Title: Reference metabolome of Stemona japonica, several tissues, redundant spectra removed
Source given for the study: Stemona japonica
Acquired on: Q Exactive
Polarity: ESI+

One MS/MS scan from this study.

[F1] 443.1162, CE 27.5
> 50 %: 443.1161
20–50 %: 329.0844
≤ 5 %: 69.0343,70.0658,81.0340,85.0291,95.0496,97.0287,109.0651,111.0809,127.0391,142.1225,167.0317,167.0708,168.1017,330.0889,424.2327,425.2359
Best ion formula, uncertain: C17H24NaO12+.
Fragment ions: 69.0343 = C4H5O+ | 81.0340 = C5H5O+ | 85.0291 = C4H5O2+ | 95.0496 = C6H7O+ | 97.0287 = C5H5O2+ | 109.0651 = C7H9O+ | 111.0809 = C7H11O+ | 127.0391 = C6H7O3+ | 167.0317 = C6H8NaO4+ | 167.0708 = C9H11O3+ | 329.0844 = C12H18NaO9+ | 443.1161 = C17H24NaO12+ (precursor)
